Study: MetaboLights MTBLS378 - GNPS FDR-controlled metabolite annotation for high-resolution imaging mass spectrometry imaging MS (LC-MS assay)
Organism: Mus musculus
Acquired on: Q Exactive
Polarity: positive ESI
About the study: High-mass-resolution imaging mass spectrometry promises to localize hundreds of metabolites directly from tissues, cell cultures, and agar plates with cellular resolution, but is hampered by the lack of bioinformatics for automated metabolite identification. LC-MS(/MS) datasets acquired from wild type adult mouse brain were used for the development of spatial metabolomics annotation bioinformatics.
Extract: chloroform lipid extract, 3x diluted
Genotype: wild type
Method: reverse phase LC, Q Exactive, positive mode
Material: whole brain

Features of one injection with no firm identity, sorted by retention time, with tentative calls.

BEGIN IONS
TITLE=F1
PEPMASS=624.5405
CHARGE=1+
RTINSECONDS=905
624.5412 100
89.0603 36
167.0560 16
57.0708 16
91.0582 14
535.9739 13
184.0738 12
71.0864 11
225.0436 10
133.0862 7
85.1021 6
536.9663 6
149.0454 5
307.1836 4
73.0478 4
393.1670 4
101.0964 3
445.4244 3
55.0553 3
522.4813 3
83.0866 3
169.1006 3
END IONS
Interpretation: Fragments with one fitting formula: 133.0862 C6H13O3+, 101.0964 C6H13O+, 89.0603 C4H9O2+, 85.1021 C6H13+, 71.0864 C5H11+. Possible markers: 133.0862 (polyethylene glycol unit), 89.0603 (polyethylene glycol unit). No confident formula. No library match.

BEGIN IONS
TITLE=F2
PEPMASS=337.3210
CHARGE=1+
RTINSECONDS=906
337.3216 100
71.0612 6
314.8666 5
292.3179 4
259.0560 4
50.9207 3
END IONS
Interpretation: Ion formula probably C21H41N2O+.

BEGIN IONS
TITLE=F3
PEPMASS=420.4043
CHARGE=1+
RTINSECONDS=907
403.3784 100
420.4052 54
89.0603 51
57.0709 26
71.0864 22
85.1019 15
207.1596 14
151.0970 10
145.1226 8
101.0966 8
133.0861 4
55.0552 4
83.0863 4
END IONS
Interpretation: Tentatively 2-[2-(2-octadecoxyethoxy)ethoxy]ethanol, CCCCCCCCCCCCCCCCCCOCCOCCOCCO or a related isomer (C24H50O4, [M+NH4]+). Likely class: Organooxygen compounds. Confidence 0.56.
Peaks: 57.0709 C4H9+; 71.0864 C5H11+; 85.1019 C6H13+; 101.0966 C6H13O+; 145.1226 C8H17O2+; 151.0970 C6H15O4+; 207.1596 C10H23O4+; 403.3784 C24H51O4+ (loss of NH3); 420.4052 C24H54NO4+ (precursor)
Candidates for C24H50O4 [M+NH4]+, with the chance of each: 0.56 2-[2-(2-octadecoxyethoxy)ethoxy]ethanol, CCCCCCCCCCCCCCCCCCOCCOCCOCCO; 0.44 not listed

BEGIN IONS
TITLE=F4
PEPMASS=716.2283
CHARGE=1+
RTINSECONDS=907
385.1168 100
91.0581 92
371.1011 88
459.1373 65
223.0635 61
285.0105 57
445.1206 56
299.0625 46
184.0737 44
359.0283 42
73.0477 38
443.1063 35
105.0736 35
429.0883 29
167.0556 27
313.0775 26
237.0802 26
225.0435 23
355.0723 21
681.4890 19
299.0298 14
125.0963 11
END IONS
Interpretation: No confident formula. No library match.

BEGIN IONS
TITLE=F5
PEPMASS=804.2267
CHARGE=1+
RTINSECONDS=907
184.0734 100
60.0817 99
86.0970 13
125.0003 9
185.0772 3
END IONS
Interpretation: Fragments with one fitting formula: 86.0970 C5H12N+, 60.0817 C3H10N+. No confident formula. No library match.

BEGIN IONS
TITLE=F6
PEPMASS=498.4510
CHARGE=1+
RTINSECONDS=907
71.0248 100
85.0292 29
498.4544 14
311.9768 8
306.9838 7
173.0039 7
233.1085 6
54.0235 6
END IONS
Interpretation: Fragments with one fitting formula: 85.0292 C4H5O2+, 71.0248 C2H3N2O+. No confident formula. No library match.

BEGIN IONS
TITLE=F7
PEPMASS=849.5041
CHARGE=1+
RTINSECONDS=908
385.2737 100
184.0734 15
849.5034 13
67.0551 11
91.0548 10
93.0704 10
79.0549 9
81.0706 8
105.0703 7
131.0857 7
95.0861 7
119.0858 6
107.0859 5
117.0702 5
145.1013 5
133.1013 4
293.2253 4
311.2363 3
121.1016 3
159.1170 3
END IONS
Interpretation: Fragments with one fitting formula: 131.0857 C10H11+, 119.0858 C9H11+, 117.0702 C9H9+, 107.0859 C8H11+, 105.0703 C8H9+, 95.0861 C7H11+, 93.0704 C7H9+, 91.0548 C7H7+, 81.0706 C6H9+, 79.0549 C6H7+, 67.0551 C5H7+. No confident formula. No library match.

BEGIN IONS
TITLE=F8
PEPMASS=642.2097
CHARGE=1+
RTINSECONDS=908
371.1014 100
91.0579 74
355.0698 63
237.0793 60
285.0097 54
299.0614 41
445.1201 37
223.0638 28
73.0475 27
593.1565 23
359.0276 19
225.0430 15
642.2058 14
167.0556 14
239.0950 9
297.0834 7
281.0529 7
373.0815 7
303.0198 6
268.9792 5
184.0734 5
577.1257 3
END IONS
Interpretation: Reads as siloxane background ion. Confidence 0.95.

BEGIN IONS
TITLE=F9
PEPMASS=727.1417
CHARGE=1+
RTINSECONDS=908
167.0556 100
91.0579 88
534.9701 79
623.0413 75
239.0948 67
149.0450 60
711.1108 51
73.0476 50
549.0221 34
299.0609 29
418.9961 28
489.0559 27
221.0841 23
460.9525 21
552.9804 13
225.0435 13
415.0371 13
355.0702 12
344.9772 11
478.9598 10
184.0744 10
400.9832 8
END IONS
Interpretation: Reads as siloxane background ion. Confidence 0.95.

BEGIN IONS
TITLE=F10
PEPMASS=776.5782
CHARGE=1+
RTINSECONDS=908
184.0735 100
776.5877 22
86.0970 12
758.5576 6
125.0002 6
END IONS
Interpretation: Likely formula C42H82NO9P ([M+H]+, ion C42H83NO9P+). Likely class: Glycerophospholipids. Confidence 0.85.
Peaks: 86.0970 C5H12N+; 125.0002 C2H6O4P+; 776.5877 C42H83NO9P+ (precursor)

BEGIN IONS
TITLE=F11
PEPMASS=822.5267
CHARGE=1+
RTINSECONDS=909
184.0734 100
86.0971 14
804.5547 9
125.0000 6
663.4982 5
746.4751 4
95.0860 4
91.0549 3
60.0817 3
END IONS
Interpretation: Ion formula probably C45H77NO10P+.
Peaks: 86.0971 C5H12N+; 125.0000 C2H6O4P+

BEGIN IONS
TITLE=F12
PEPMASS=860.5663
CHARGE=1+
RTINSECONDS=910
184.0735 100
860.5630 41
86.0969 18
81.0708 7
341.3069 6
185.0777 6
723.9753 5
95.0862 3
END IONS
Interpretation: Fragments with one fitting formula: 86.0969 C5H12N+, 81.0708 C6H9+. No confident formula. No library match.

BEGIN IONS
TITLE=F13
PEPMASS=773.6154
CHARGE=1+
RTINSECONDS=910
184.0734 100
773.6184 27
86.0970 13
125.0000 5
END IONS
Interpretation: Likely the lipid SM 38:2;O3 (C43H85N2O7P, [M+H]+). Confidence 0.86.
Peaks: 86.0970 C5H12N+; 125.0000 C2H6O4P+; 773.6184 C43H86N2O7P+ (precursor)

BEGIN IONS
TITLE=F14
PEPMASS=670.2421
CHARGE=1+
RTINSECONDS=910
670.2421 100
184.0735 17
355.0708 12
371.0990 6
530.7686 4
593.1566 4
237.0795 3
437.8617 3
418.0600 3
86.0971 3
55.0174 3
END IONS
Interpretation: Fragments with one fitting formula: 86.0971 C5H12N+, 55.0174 C3H3O+. No confident formula. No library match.

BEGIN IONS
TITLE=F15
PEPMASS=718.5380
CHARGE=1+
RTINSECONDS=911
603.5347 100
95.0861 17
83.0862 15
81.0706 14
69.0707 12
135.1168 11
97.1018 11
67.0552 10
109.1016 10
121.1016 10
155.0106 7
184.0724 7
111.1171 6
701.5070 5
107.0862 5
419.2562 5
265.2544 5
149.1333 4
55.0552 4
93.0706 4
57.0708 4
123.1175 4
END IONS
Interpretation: The ion is C39H77NO8P+. Likely class: Glycerophospholipids. Confidence 0.99.
Peaks: 55.0552 C4H7+; 57.0708 C4H9+; 67.0552 C5H7+; 69.0707 C5H9+; 81.0706 C6H9+; 83.0862 C6H11+; 93.0706 C7H9+; 95.0861 C7H11+; 97.1018 C7H13+; 107.0862 C8H11+; 109.1016 C8H13+; 111.1171 C8H15+; 121.1016 C9H13+; 135.1168 C10H15+; 149.1333 C11H17+; 155.0106 C3H8O5P+; 265.2544 C18H33O+; 419.2562 C21H40O6P+

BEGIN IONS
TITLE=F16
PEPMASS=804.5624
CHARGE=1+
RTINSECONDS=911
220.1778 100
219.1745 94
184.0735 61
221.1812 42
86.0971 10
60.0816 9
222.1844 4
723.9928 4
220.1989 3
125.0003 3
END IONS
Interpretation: Fragments with one fitting formula: 86.0971 C5H12N+, 60.0816 C3H10N+. No confident formula. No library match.

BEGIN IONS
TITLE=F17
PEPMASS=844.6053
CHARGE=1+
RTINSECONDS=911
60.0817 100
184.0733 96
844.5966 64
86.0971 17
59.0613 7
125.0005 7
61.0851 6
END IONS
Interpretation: Fragments with one fitting formula: 86.0971 C5H12N+, 60.0817 C3H10N+. No confident formula. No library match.

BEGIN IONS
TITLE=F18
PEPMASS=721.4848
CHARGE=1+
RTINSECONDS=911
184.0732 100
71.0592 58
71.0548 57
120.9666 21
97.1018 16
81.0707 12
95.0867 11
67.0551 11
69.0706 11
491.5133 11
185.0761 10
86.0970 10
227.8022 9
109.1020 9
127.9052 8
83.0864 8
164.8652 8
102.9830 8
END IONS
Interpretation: Fragments with one fitting formula: 109.1020 C8H13+, 97.1018 C7H13+, 86.0970 C5H12N+, 83.0864 C6H11+, 81.0707 C6H9+, 69.0706 C5H9+, 67.0551 C5H7+. No confident formula. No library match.

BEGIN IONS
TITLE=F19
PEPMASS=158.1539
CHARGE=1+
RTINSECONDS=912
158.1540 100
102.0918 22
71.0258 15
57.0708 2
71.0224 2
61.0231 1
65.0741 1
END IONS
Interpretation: Likely formula C9H19NO ([M+H]+, ion C9H20NO+). A better scan would help confirm this. Confidence 0.86.
Peaks: 57.0708 C4H9+; 102.0918 C5H12NO+ (loss of C4H8); 158.1540 C9H20NO+ (precursor)

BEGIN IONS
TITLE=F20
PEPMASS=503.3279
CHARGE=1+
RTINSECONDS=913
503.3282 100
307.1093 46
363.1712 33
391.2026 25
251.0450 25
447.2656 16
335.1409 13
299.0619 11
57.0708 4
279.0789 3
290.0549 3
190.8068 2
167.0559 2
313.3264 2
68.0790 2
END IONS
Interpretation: The ion is C30H48O4P+. A better scan would help confirm this.

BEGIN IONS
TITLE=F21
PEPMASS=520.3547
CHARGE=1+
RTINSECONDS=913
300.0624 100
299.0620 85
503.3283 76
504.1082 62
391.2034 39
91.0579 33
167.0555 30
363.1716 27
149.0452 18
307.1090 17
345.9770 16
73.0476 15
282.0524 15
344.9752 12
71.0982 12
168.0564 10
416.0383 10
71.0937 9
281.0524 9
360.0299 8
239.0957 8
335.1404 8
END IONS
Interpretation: Ion formula probably C30H51NO4P+. Another ion of the same compound would help confirm this. Much of the strong signal is not assigned to this ion.

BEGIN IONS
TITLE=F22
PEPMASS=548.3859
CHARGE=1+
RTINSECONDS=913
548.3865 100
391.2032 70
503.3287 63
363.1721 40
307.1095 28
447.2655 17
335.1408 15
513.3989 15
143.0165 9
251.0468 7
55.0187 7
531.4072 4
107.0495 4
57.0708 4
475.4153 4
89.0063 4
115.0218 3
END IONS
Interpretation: Fragments with one fitting formula: 107.0495 C7H7O+, 55.0187 C3H3O+. No confident formula. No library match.
